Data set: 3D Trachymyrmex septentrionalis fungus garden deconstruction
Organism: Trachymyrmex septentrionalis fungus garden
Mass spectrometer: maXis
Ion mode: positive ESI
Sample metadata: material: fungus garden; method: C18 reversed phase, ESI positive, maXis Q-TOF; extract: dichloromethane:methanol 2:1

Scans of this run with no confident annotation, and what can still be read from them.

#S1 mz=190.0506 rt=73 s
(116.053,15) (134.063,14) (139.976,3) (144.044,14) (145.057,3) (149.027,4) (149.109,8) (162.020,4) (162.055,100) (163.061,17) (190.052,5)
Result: [M+H]+ of C10H7NO3; best candidate, uncertain: Kynurenic acid, O=C(O)c1cc(=O)c2ccccc2[nH]1. This scan alone may not settle the call. Confidence 0.57.
Peak assignments: 162.055 C9H8NO2+ (loss of CO); 190.052 precursor
Candidates for C10H7NO3 [M+H]+, with the chance of each: Kynurenic acid, O=C(O)c1cc(=O)c2ccccc2[nH]1 0.57; 8-hydroxy-2-quinolinecarboxylic acid, O=C(O)c1ccc2cccc(O)c2n1 0.04; something else 0.39

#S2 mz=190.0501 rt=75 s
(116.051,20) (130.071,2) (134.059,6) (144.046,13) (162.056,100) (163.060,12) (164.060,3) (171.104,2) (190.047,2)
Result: [M+H]+ of C10H7NO3; best candidate, uncertain: Kynurenic acid, O=C(O)c1cc(=O)c2ccccc2[nH]1. This scan alone may not settle the call. Confidence 0.60.
Peak assignments: 116.051 C8H6N+ (loss of C2H2O3); 162.056 C9H8NO2+ (loss of CO)
Candidates for C10H7NO3 [M+H]+, with the chance of each: Kynurenic acid, O=C(O)c1cc(=O)c2ccccc2[nH]1 0.60; 8-hydroxy-2-quinolinecarboxylic acid, O=C(O)c1ccc2cccc(O)c2n1 0.04; something else 0.36

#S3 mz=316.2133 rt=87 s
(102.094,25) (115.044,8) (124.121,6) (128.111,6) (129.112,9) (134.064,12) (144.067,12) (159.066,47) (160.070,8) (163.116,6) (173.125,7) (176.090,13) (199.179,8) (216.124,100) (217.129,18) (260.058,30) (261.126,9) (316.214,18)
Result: Likely formula C16H29NO5 ([M+H]+, ion C16H30NO5+). This scan alone may not settle the call. Confidence 0.78.
Peak assignments: 144.067 C6H10NO3+; 159.066 C7H11O4+; 216.124 C10H18NO4+; 316.214 precursor
Candidates for C16H29NO5 [M+H]+, with the chance of each: COC(=O)CCC(=O)OCCN1C(C)(C)CC(O)CC1(C)C 0.27; C=C(CC(=O)OC)OOCCN1C(C)(C)CC(O)CC1(C)C 0.12; COC(=O)CCC(=O)OCCN1C(C)(C)CCC(O)C1(C)C 0.04; something else 0.57

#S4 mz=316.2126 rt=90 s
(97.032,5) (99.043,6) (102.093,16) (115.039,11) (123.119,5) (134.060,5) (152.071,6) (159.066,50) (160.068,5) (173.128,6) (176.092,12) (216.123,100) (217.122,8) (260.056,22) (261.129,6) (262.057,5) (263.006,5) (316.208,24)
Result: [M+H]+ of C16H29NO5; best candidate, uncertain: COC(=O)CCC(=O)OCCN1C(C)(C)CC(O)CC1(C)C. Confidence 0.59.
Peak assignments: 115.039 C5H7O3+; 134.060 C8H8NO+; 152.071 C8H10NO2+; 159.066 C7H11O4+; 176.092 C7H14NO4+; 216.123 C10H18NO4+; 217.122 C14H17O2+ (loss of C2H13NO3)
Candidates for C16H29NO5 [M+H]+, with the chance of each: COC(=O)CCC(=O)OCCN1C(C)(C)CC(O)CC1(C)C 0.59; something else 0.41

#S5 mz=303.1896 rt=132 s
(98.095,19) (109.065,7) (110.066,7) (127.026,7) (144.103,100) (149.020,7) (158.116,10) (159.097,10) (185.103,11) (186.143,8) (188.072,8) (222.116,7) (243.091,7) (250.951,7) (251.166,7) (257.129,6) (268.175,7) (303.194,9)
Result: Likely formula C14H26N2O5 ([M+H]+, ion C14H27N2O5+). Likely class: Carboxylic acids and derivatives. This scan alone may not settle the call. Confidence 0.90.
Peak assignments: 109.065 C7H9O+; 144.103 C7H14NO2+; 149.020 C3H5N2O5+; 303.194 precursor

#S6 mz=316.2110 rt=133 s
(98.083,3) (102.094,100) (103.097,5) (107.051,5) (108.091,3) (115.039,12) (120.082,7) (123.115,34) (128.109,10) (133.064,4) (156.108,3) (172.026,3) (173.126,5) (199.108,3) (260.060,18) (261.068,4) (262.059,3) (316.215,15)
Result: Composition C16H30NO5+; not identified further. This scan alone may not settle the call. Some main peaks are unassigned, so the spectrum may be mixed.

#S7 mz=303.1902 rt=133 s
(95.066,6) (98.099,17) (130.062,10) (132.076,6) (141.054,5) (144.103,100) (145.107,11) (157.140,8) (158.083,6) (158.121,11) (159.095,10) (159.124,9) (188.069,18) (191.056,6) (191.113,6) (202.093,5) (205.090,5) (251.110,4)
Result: Likely formula C14H26N2O5 ([M+H]+, ion C14H27N2O5+). Likely class: Carboxylic acids and derivatives. This scan alone may not settle the call. Confidence 0.90.
Peak assignments: 144.103 C7H14NO2+

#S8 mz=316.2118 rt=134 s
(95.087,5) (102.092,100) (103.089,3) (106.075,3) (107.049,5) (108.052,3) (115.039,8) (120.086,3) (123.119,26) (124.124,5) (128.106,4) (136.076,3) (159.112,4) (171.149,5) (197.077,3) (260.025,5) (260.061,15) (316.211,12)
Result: Likely formula C16H29NO5 ([M+H]+, ion C16H30NO5+). This scan alone may not settle the call. Confidence 0.85.
Peak assignments: 102.092 C5H12NO+; 107.049 C7H7O+; 115.039 C5H7O3+; 316.211 precursor
Candidates for C16H29NO5 [M+H]+, with the chance of each: COC(=O)CCC(=O)OCCN1C(C)(C)CC(O)CC1(C)C 0.09; CC1(C)CC(OC(=O)CCCC(=O)O)CC(C)(C)N1CCO (in silico) 0.03; something else 0.88

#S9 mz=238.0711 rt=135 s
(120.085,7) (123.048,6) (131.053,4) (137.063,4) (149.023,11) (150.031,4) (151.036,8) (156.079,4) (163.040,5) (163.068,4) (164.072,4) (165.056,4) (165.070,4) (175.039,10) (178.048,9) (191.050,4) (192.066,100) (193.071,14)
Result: Likely formula C11H11NO5 ([M+H]+, ion C11H12NO5+). This scan alone may not settle the call. Confidence 0.89.
Peak assignments: 149.023 C8H5O3+ (loss of C3H7NO2); 163.040 C9H7O3+ (loss of C2H5NO2); 175.039 C10H7O3+ (loss of CH5NO2); 192.066 C10H10NO3+ (loss of CH2O2)

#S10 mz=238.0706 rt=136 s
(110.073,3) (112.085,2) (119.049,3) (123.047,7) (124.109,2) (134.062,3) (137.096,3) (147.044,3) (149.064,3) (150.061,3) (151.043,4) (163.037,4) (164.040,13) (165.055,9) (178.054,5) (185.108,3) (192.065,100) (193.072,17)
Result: Likely formula C11H11NO5 ([M+H]+, ion C11H12NO5+). This scan alone may not settle the call. Confidence 0.90.
Peak assignments: 165.055 C9H9O3+ (loss of C2H3NO2); 192.065 C10H10NO3+ (loss of CH2O2)

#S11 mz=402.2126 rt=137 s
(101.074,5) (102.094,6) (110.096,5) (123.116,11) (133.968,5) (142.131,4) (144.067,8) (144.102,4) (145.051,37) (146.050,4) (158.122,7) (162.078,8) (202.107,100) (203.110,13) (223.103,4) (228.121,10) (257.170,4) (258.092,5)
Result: Tentative composition C20H28N5O4+. Confidence 0.60.
Peak assignments: 110.096 C7H12N+; 144.102 C7H14NO2+; 145.051 C7H5N4+; 162.078 C7H8N5+; 258.092 C18H12NO+

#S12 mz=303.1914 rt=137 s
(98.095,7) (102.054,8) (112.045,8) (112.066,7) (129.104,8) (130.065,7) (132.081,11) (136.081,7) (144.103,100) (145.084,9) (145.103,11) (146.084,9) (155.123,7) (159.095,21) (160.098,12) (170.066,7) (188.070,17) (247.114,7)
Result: Likely formula C14H26N2O5 ([M+H]+, ion C14H27N2O5+). Likely class: Carboxylic acids and derivatives. This scan alone may not settle the call. Confidence 0.90.
Peak assignments: 130.065 C9H8N+; 132.081 C9H10N+; 144.103 C7H14NO2+; 160.098 C7H14NO3+

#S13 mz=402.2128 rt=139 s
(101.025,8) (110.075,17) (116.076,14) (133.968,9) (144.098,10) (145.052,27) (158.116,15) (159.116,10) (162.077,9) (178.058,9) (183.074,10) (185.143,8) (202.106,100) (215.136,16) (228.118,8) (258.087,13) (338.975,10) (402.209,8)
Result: Composition C19H32NO8+; not identified further. This scan alone may not settle the call.

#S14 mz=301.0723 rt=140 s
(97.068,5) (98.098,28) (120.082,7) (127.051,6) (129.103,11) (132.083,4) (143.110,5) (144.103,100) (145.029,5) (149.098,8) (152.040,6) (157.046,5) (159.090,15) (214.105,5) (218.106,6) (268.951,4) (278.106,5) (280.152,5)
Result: Low-mass fragments fit 144.103 C7H14NO2+, 129.103 C6H13N2O+, 120.082 C8H10N+. Formula: undetermined. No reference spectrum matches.

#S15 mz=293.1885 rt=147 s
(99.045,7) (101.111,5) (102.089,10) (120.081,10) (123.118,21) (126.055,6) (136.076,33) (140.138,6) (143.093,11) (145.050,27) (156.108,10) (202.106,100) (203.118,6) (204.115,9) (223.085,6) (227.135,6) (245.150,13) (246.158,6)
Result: Low-mass fragments fit 123.118 C9H15+, 99.045 C5H7O2+. Formula: undetermined. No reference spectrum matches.

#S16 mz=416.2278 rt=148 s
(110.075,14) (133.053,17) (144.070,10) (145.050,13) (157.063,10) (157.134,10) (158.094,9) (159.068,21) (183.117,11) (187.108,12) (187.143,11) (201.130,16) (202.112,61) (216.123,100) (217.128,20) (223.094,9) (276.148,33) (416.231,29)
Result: Composition C20H34NO8+; not identified further. This scan alone may not settle the call.

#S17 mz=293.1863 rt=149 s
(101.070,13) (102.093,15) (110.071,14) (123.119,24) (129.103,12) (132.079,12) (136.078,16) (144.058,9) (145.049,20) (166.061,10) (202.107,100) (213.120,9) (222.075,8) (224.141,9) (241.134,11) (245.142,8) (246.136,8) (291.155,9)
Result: Tentative composition C16H25N2O3+. This scan alone may not settle the call. Some main peaks are unassigned, so the spectrum may be mixed.

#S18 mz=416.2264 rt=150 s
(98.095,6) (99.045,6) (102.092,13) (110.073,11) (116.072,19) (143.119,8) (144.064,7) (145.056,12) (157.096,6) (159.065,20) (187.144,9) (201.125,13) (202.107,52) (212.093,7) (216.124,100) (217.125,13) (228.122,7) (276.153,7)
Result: Likely formula C20H33NO8 ([M+H]+, ion C20H34NO8+). This scan alone may not settle the call. Confidence 0.88.
Peak assignments: 99.045 C5H7O2+; 102.092 C5H12NO+; 159.065 C7H11O4+; 202.107 C9H16NO4+; 212.093 C10H14NO4+; 216.124 C10H18NO4+
Candidates for C20H33NO8 [M+H]+, with the chance of each: COC(=O)CCC(=O)OCCN1C(C)(C)CC(OC(=O)CCC(=O)O)CC1(C)C (in silico) 0.14; something else 0.86

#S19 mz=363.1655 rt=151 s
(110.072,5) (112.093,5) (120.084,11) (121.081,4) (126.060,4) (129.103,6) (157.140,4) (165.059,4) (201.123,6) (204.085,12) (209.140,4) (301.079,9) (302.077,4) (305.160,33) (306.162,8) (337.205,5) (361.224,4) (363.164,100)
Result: Low-mass fragments fit 129.103 C6H13N2O+. Formula: undetermined. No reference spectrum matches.

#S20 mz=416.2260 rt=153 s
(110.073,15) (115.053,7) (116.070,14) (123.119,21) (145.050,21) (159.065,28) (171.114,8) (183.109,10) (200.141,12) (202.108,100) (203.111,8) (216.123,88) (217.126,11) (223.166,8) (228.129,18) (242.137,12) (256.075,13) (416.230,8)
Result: Tentative composition C20H34NO8+. This scan alone may not settle the call. Confidence 0.58.
Peak assignments: 116.070 C5H10NO2+; 145.050 C6H9O4+; 202.108 C9H16NO4+; 216.123 C10H18NO4+; 416.230 precursor

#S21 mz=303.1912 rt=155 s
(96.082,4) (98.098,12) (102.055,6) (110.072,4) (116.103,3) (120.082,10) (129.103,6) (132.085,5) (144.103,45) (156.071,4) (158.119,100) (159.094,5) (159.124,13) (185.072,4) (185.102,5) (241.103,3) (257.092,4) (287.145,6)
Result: Likely formula C14H26N2O5 ([M+H]+, ion C14H27N2O5+). Confidence 0.78.
Peak assignments: 102.055 C4H8NO2+; 120.082 C8H10N+; 129.103 C6H13N2O+; 144.103 C7H14NO2+; 158.119 C8H16NO2+

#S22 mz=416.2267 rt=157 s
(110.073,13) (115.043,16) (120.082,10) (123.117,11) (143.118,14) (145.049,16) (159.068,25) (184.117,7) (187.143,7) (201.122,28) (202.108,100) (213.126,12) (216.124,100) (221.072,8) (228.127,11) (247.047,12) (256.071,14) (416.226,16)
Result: Likely formula C20H33NO8 ([M+H]+, ion C20H34NO8+). This scan alone may not settle the call. Confidence 0.88.
Peak assignments: 115.043 C8H5N+•; 120.082 C8H10N+; 123.117 C9H15+; 145.049 C6H9O4+; 159.068 C10H9NO+•; 202.108 C9H16NO4+; 216.124 C10H18NO4+; 247.047 C9H11O8+; 416.226 precursor
Candidates for C20H33NO8 [M+H]+, with the chance of each: COC(=O)CCC(=O)OCCN1C(C)(C)CC(OC(=O)CCC(=O)O)CC1(C)C (in silico) 0.14; something else 0.86

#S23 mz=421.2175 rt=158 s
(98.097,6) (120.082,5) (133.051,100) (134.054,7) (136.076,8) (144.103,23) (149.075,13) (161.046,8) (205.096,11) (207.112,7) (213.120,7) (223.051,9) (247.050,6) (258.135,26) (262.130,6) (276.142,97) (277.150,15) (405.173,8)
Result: Low-mass fragments fit 144.103 C7H14NO2+, 120.082 C8H10N+, 98.097 C6H12N+. Formula: undetermined. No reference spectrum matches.

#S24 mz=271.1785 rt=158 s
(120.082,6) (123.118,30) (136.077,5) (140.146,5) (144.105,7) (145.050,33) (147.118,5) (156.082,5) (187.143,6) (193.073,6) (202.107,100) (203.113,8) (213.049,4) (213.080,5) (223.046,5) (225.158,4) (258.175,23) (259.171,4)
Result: Low-mass fragments fit 120.082 C8H10N+. Formula: undetermined. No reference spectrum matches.

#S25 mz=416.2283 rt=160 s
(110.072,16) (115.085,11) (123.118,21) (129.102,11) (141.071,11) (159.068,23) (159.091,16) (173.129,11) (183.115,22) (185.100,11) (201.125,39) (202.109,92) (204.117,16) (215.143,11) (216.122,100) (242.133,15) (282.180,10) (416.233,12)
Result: Composition C20H34NO8+; not identified further. This scan alone may not settle the call.
